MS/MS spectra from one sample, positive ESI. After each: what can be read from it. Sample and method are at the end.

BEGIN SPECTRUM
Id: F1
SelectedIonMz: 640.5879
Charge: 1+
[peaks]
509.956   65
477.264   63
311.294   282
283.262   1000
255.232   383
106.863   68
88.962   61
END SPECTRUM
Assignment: Tentative composition C39H78NO5+. RT = 7.7 min.
Assigned peaks: 311.294 C20H39O2+ | 283.262 C18H35O2+ | 255.232 C16H31O2+

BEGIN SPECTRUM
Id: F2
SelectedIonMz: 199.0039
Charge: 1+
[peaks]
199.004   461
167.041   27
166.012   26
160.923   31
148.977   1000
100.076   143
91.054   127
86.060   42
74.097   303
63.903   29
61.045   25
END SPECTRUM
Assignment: Reads as inorganic or metal-containing ion. RT = 7.8 min

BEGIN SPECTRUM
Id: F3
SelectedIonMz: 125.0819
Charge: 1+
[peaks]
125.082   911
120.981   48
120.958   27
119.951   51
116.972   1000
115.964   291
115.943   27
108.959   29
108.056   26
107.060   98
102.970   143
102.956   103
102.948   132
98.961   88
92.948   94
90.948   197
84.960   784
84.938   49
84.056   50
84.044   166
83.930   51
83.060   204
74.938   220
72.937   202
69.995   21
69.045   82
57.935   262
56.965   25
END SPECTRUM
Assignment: Tentative composition C5H9N4+. RT = 7.8 min

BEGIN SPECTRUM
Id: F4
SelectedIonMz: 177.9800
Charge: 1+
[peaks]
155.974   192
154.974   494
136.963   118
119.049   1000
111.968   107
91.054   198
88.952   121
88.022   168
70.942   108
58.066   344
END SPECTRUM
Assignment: Reads as inorganic or metal-containing ion. RT = 8.0 min

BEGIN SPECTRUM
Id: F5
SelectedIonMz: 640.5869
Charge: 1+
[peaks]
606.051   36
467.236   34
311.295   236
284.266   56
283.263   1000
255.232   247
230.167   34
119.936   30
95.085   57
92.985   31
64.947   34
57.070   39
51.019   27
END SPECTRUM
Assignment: Tentative composition C39H78NO5+. RT = 8.8 min.
Assigned peaks: 311.295 C20H39O2+ | 283.263 C18H35O2+ | 255.232 C16H31O2+ | 95.085 C7H11+

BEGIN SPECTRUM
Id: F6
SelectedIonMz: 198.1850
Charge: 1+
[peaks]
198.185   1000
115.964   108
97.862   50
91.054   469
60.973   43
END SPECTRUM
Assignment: Tentative composition C12H24NO+. RT = 8.8 min.
Assigned peaks: 198.185 C12H24NO+ precursor | 91.054 C7H7+

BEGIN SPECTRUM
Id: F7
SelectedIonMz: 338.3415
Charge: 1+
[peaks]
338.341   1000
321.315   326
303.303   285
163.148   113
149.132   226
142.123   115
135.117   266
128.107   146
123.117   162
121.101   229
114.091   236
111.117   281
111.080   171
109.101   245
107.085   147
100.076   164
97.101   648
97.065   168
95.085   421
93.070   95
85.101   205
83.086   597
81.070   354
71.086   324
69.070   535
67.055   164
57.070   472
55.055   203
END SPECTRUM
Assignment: C22H44NO+; most likely C22H43NO as [M+H]+. No structure assigned. Class: Fatty Acyls. RT = 9.1 min.
Assigned peaks: 338.341 C22H44NO+ precursor | 321.315 C22H41O+ loss of NH3 | 303.303 C22H39+ loss of H2O + NH3 | 163.148 C12H19+ | 149.132 C11H17+ | 142.123 C8H16NO+ | 135.117 C10H15+ | 128.107 C7H14NO+ | 123.117 C9H15+ | 121.101 C9H13+ | 114.091 C6H12NO+ | 111.117 C8H15+ | 111.080 C7H11O+ | 109.101 C8H13+ | 107.085 C8H11+ | 100.076 C5H10NO+ | 97.101 C7H13+ | 97.065 C6H9O+ | 95.085 C7H11+ | 93.070 C7H9+ | 85.101 C6H13+ | 83.086 C6H11+ | 81.070 C6H9+ | 71.086 C5H11+ | 69.070 C5H9+ | 67.055 C5H7+ | 57.070 C4H9+ | 55.055 C4H7+

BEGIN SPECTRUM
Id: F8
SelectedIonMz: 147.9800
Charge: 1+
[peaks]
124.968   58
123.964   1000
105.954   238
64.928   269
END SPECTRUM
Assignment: Reads as inorganic or metal-containing ion. RT = 11.8 min

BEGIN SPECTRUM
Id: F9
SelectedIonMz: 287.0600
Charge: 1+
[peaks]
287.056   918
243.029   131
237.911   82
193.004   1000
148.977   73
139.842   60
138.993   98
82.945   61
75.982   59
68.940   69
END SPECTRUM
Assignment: Reads as iron adduct ion (FeC14H17NO2+). RT = 11.8 min

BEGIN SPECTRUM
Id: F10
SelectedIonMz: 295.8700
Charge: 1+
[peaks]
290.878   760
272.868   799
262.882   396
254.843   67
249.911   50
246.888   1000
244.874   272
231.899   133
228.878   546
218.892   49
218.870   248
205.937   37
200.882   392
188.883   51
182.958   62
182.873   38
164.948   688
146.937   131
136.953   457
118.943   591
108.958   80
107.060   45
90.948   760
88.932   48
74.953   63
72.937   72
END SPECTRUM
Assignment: Reads as inorganic or metal-containing ion. RT = 11.9 min

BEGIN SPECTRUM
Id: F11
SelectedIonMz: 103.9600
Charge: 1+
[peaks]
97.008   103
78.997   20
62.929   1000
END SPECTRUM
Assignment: Reads as inorganic or metal-containing ion. RT = 12.0 min

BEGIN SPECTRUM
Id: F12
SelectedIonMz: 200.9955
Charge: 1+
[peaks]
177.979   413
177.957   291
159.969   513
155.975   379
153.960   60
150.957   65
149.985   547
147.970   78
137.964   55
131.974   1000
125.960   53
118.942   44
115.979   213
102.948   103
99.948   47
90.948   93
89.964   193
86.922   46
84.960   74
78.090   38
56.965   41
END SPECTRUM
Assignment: Reads as inorganic or metal-containing ion. RT = 12.0 min

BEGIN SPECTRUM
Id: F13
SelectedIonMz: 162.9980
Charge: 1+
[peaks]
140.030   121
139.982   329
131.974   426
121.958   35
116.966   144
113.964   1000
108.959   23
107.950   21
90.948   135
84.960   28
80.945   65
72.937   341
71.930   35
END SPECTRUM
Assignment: Reads as inorganic or metal-containing ion. RT = 12.1 min

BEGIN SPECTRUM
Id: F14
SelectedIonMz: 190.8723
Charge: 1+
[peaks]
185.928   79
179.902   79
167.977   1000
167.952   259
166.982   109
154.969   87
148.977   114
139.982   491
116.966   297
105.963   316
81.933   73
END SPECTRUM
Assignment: Reads as inorganic or metal-containing ion. RT = 12.2 min

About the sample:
Organism: Mus musculus
Instrument: Q Exactive
Sample: strain: C57BL/6N; material: six standard mix (sulfamethazine, sulfamethizole, sulfachloropyridazine, amitriptyline, coumarin 314); method: C18 reverse phase, positive mode, Q Exactive; run type: standard
Dataset: ONR Primary - Stool
